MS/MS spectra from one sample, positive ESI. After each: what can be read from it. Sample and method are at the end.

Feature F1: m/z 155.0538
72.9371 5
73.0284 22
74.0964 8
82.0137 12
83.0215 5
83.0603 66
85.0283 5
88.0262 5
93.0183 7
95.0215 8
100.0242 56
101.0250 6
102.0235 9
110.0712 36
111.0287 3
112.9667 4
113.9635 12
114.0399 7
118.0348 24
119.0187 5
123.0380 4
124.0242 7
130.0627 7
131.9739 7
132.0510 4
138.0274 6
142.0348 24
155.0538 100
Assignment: Likely formula C3H8N4O2 ([M+Na]+, ion C3H8N4NaO2+). RT 17 s.

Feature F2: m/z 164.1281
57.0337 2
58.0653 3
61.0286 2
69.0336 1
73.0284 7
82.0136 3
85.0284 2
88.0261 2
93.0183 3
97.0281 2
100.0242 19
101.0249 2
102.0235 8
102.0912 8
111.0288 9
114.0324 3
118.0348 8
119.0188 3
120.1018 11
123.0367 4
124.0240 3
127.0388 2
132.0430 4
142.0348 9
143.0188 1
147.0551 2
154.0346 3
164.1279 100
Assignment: Tentative composition C7H18NO3+. RT 17 s.

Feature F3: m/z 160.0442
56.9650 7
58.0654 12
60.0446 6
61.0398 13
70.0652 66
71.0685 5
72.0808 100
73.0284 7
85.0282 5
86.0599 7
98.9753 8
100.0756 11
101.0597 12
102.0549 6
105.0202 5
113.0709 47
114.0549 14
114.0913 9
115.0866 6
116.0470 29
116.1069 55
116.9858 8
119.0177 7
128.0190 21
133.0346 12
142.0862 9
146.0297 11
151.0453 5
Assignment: Neutral losses: CH4O to 128.0190. Small ions: 114.0549 C5H8NO2+, 102.0549 C4H8NO2+, 101.0597 C5H9O2+, 100.0756 C5H10NO+, 86.0599 C4H8NO+, 73.0284 C3H5O2+, 72.0808 C4H10N+, 70.0652 C4H8N+, 60.0446 C2H6NO+, 58.0654 C3H8N+. Commonly read as 70.0652 (proline immonium), though other structures fit. No confident formula. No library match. RT 17 s.

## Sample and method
Source given for the study: built environment
Instrument: Q Exactive
Sample metadata: extract: 50% ethanol; material: plastic surface swab; surface location: buildingMap; method: C18 positive ESI Q Exactive Plus; setting: office building
Title: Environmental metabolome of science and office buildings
